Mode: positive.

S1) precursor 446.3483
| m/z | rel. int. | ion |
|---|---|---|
| 85.1017 | 3 | C6H13+ |
| 100.1114 | 13 | C6H14N+ |
| 123.1157 | 4 |  |
| 131.0862 | 3 | C10H11+ |
| 143.0302 | 4 |  |
| 144.1034 | 11 |  |
| 161.1329 | 3 | C12H17+ |
| 162.1125 | 7 | C7H16NO3+ |
| 167.0905 | 5 | C6H15O5+ |
| 181.0762 | 4 |  |
| 211.2064 | 3 | C14H27O+ |
| 211.2144 | 3 |  |
| 218.1362 | 5 |  |
| 218.1484 | 5 |  |
| 228.2050 | 4 |  |
| 236.1483 | 34 | C10H22NO5+ |
| 236.9995 | 3 |  |
| 237.1544 | 4 |  |
| 262.2372 | 4 | C14H32NO3+ |
| 286.2415 | 3 |  |
| 327.1198 | 4 |  |
| 446.3503 | 100 | precursor |
Tentative composition C24H48NO6+. A better scan would help confirm this. It comes off at 522 s.
Ranked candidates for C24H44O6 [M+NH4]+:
Stearolac, CCCCCCCCCCCCCCCCCC(=O)OC(C)C(=O)OC(C)C(=O)O: 14%
Sorbitan monooleate, CCCCCCCCC=CCCCCCCCC(=O)OCC(O)C1OCC(O)C1O: 4%
not listed: 82%

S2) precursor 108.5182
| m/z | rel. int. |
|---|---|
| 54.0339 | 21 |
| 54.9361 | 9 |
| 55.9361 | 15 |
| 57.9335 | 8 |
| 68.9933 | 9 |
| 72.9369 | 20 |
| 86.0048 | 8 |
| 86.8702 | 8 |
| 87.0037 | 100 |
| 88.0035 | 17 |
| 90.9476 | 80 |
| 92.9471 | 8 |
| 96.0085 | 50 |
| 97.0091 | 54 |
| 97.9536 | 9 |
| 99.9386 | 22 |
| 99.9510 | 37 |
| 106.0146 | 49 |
No confident formula. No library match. It comes off at 523 s.

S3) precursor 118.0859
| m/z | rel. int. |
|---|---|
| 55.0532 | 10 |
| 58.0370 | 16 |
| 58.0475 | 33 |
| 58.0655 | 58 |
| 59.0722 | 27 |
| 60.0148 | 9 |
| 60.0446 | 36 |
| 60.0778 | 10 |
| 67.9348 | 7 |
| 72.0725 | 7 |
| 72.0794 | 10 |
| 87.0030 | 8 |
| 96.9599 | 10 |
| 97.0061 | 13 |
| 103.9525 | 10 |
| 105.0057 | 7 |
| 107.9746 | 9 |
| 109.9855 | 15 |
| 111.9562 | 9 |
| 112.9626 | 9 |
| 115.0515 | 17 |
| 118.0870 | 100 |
Composition C5H12NO2+; not identified further. It comes off at 523 s.

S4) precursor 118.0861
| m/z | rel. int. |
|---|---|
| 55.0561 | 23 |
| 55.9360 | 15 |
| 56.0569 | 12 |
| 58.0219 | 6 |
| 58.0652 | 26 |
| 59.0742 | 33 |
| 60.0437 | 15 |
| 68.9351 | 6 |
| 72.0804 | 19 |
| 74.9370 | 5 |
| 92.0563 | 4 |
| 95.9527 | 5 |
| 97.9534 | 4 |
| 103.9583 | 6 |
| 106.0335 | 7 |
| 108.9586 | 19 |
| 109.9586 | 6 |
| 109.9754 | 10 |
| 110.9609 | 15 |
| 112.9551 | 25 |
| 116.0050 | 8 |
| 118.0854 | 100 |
Composition C5H12NO2+; not identified further. It comes off at 524 s.

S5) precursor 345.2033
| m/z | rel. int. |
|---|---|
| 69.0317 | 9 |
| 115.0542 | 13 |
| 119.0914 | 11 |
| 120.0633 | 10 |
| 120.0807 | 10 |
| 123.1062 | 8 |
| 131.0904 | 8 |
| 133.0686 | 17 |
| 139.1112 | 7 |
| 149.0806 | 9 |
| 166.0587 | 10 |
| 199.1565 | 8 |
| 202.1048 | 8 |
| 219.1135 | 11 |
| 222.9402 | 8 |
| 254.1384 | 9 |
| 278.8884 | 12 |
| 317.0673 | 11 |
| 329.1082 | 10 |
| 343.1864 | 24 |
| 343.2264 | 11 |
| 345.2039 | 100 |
Fragments with one fitting formula: 120.0807 C8H10N+, 115.0542 C9H7+. Possible markers: 120.0807 (phenylalanine immonium). No confident formula. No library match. It comes off at 524 s.

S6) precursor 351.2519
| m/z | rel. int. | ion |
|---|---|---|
| 81.0705 | 34 | C6H9+ |
| 91.0544 | 72 | C7H7+ |
| 93.0697 | 40 | C7H9+ |
| 95.0854 | 36 | C7H11+ |
| 105.0697 | 100 | C8H9+ |
| 107.0851 | 57 | C8H11+ |
| 117.0711 | 37 |  |
| 119.0845 | 79 | C9H11+ |
| 121.1012 | 30 | C9H13+ |
| 131.0870 | 43 |  |
| 133.1035 | 56 |  |
| 135.1178 | 45 | C10H15+ |
| 147.1170 | 58 | C11H15+ |
| 159.1140 | 48 |  |
| 161.1331 | 80 | C12H17+ |
| 171.1163 | 30 | C13H15+ |
| 173.1336 | 34 |  |
| 175.1463 | 55 |  |
| 241.1951 | 46 | C18H25+ |
| 259.2034 | 78 |  |
| 260.2116 | 31 |  |
| 351.2531 | 56 | precursor |
Tentatively the lipid MG 18:4 (C21H34O4, [M+H]+). It comes off at 525 s.

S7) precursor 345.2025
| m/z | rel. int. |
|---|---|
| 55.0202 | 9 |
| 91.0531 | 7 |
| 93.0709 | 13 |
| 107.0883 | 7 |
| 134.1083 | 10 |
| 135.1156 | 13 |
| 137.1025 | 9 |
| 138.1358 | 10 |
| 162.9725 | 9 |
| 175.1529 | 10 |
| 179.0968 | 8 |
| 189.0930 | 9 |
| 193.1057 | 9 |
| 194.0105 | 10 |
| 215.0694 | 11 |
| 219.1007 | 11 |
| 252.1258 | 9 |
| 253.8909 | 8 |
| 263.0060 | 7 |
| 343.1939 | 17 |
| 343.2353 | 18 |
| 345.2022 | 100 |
Composition C19H30NaO4+; not identified further. This ion alone may not settle the call. It comes off at 526 s.

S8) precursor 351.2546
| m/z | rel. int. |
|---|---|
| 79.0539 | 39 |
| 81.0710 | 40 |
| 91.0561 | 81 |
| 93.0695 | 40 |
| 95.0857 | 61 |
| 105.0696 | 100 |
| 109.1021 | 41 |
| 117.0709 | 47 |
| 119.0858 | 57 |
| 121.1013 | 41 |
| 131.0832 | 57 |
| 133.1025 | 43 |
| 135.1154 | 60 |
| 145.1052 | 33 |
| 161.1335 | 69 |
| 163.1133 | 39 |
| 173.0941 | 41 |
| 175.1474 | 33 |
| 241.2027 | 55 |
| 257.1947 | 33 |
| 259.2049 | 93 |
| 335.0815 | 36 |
Composition C21H35O4+; not identified further. A better scan would help confirm this. It comes off at 527 s.

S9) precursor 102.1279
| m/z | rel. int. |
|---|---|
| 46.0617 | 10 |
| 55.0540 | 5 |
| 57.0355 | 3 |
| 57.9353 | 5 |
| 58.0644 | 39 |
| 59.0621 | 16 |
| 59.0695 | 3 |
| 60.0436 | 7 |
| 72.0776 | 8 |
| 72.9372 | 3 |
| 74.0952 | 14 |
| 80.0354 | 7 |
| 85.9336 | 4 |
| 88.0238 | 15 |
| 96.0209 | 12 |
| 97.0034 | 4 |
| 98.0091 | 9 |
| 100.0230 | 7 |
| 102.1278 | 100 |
Composition C6H16N+; not identified further. A better scan would help confirm this. It comes off at 528 s.

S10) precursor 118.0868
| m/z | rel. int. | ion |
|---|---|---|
| 45.0333 | 14 | C2H5O+ |
| 55.0542 | 12 | C4H7+ |
| 58.0655 | 68 | C3H8N+ |
| 59.0507 | 8 |  |
| 59.0734 | 39 |  |
| 59.9315 | 8 |  |
| 60.0444 | 42 | C2H6NO+ |
| 60.0764 | 7 |  |
| 71.9404 | 9 |  |
| 72.0804 | 30 | C4H10N+ |
| 73.0639 | 9 | C4H9O+ |
| 91.0557 | 28 |  |
| 92.9472 | 7 |  |
| 96.9973 | 33 |  |
| 97.0120 | 24 |  |
| 108.9595 | 24 |  |
| 109.9526 | 11 |  |
| 109.9790 | 12 |  |
| 110.9609 | 6 |  |
| 112.9875 | 10 |  |
| 116.0576 | 8 |  |
| 118.0870 | 100 | precursor |
Composition C5H12NO2+; not identified further. A better scan would help confirm this. It comes off at 529 s.

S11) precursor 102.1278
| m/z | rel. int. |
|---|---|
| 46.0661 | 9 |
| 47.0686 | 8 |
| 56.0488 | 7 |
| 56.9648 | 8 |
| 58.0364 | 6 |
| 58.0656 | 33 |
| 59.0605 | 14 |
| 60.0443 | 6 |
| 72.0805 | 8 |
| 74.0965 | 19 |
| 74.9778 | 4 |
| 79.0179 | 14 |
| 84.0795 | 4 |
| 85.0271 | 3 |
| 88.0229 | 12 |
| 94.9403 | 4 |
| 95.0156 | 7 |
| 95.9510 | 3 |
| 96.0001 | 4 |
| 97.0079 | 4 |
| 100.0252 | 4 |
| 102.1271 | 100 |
[M+H]+ of C6H15N; best candidate, uncertain: Triethylamine, CCN(CC)CC. It comes off at 533 s.

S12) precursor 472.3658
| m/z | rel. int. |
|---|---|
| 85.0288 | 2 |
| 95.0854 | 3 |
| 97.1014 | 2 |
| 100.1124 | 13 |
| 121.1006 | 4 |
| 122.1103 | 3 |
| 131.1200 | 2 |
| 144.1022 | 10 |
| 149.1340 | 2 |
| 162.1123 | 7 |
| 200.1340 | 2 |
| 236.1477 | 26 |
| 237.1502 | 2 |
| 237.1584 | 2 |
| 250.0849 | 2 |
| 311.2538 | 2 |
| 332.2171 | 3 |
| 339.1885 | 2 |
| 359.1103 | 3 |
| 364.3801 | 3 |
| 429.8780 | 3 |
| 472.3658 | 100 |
Fragments with one fitting formula: 144.1022 C7H14NO2+, 121.1006 C9H13+, 100.1124 C6H14N+, 97.1014 C7H13+, 95.0854 C7H11+, 85.0288 C4H5O2+. No confident formula. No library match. It comes off at 534 s.

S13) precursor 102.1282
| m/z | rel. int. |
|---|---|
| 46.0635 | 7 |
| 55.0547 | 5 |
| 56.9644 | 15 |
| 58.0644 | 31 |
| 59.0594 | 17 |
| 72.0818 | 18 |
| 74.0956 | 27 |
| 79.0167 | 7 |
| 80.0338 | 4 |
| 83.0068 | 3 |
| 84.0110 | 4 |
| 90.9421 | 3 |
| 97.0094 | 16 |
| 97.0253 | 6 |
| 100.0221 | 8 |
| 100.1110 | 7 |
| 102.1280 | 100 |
[M+H]+ of C6H15N; best candidate, uncertain: Triethylamine, CCN(CC)CC. It comes off at 535 s.

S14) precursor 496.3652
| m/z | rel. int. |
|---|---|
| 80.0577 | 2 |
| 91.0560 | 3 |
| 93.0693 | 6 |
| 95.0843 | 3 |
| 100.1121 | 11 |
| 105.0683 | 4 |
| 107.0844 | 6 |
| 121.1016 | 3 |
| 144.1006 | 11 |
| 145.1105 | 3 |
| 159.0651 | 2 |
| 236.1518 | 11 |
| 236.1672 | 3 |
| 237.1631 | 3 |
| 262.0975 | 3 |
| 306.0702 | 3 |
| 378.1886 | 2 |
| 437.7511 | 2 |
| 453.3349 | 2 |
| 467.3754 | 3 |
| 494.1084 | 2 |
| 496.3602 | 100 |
Tentative composition C28H50NO6+. A better scan would help confirm this. It comes off at 536 s.

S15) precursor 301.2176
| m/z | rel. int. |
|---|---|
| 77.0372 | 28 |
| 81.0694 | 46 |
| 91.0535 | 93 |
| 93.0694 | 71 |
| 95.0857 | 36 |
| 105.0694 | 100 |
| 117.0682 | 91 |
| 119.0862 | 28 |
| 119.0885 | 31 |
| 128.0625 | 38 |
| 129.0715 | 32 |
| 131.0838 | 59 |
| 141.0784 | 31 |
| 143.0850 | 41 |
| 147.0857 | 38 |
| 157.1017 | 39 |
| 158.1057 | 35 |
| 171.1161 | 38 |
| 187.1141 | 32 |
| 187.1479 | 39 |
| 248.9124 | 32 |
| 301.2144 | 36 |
Composition C20H29O2+; not identified further. A better scan would help confirm this. Some main peaks are unassigned, so the spectrum may be mixed. It comes off at 537 s.

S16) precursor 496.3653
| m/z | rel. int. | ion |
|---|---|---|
| 55.0181 | 2 | C3H3O+ |
| 79.0543 | 5 | C6H7+ |
| 81.0697 | 2 | C6H9+ |
| 83.0855 | 2 | C6H11+ |
| 85.0297 | 1 |  |
| 85.0338 | 1 |  |
| 91.0534 | 2 | C7H7+ |
| 93.0708 | 4 | C7H9+ |
| 100.0972 | 1 |  |
| 100.1130 | 5 | C6H14N+ |
| 107.0854 | 3 | C8H11+ |
| 121.0989 | 3 |  |
| 123.1070 | 1 |  |
| 144.1013 | 7 | C7H14NO2+ |
| 163.0508 | 2 |  |
| 236.1495 | 17 | C10H22NO5+ |
| 335.2569 | 2 | C21H35O3+ |
| 380.1968 | 1 |  |
| 391.2782 | 4 |  |
| 480.3481 | 2 |  |
| 493.9796 | 1 |  |
| 496.3641 | 100 | precursor |
Tentative composition C28H50NO6+. A better scan would help confirm this. It comes off at 538 s.

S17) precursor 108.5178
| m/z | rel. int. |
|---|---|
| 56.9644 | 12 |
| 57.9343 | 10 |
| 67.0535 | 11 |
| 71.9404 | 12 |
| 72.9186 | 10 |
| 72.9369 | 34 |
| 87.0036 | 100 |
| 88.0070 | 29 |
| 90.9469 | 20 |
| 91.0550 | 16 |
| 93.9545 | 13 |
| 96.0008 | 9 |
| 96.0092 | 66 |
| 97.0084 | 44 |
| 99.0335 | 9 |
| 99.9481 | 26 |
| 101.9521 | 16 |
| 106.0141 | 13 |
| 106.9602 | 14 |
No confident formula. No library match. It comes off at 538 s.

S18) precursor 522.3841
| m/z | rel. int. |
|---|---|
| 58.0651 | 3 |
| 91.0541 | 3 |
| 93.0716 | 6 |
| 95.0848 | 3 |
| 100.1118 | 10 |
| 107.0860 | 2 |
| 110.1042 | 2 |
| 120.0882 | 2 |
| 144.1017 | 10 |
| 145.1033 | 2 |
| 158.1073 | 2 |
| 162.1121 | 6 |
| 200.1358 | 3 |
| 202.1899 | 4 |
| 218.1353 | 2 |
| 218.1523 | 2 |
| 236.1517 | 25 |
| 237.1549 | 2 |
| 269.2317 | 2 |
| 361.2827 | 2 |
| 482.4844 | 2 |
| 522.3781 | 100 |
Fragments with one fitting formula: 107.0860 C8H11+, 100.1118 C6H14N+, 95.0848 C7H11+, 91.0541 C7H7+, 58.0651 C3H8N+. No confident formula. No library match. It comes off at 542 s.

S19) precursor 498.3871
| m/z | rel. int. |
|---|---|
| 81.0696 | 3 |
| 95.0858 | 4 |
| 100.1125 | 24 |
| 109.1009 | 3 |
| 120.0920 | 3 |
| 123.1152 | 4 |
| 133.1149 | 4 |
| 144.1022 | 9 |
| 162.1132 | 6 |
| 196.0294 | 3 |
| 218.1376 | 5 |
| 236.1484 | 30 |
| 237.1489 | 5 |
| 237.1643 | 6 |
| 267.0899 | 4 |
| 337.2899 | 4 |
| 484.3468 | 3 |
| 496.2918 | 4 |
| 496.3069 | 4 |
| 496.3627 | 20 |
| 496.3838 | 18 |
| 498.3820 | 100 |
Fragments with one fitting formula: 162.1132 C7H16NO3+, 144.1022 C7H14NO2+, 109.1009 C8H13+, 100.1125 C6H14N+, 95.0858 C7H11+, 81.0696 C6H9+. No confident formula. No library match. It comes off at 542 s.

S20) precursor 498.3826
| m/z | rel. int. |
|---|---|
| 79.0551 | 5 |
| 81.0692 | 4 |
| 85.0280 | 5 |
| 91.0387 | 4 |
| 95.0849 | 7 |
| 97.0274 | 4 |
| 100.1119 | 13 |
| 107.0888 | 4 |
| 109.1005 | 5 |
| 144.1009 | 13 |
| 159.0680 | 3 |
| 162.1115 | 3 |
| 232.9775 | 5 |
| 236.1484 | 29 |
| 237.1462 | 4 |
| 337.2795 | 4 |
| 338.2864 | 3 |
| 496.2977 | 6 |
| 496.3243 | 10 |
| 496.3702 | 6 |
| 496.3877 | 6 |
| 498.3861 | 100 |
Fragments with one fitting formula: 109.1005 C8H13+, 100.1119 C6H14N+, 95.0849 C7H11+, 91.0387 C3H7O3+, 85.0280 C4H5O2+, 81.0692 C6H9+, 79.0551 C6H7+. No confident formula. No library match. It comes off at 544 s.

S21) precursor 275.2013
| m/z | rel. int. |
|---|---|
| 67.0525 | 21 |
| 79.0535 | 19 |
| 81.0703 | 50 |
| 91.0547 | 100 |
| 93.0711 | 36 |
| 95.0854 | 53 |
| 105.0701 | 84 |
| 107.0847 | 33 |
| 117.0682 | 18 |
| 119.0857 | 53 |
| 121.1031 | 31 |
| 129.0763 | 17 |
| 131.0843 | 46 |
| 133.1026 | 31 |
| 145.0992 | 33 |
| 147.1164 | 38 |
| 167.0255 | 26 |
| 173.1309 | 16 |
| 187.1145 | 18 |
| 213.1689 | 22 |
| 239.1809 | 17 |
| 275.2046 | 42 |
Composition C18H27O2+; not identified further. A better scan would help confirm this. It comes off at 545 s.

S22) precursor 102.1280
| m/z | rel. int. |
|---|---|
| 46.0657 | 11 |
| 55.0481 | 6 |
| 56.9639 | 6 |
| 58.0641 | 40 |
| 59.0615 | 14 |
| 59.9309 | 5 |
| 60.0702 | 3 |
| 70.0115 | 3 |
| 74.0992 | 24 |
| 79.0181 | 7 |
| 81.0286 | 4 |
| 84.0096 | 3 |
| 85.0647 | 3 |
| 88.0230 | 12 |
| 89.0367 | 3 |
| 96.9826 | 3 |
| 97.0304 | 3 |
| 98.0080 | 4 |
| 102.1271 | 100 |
Composition C6H16N+; not identified further. A better scan would help confirm this. It comes off at 545 s.

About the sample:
Organism: Dictyotales
Mass spectrometer: UHPLC-ESI-MS qTof
Preparation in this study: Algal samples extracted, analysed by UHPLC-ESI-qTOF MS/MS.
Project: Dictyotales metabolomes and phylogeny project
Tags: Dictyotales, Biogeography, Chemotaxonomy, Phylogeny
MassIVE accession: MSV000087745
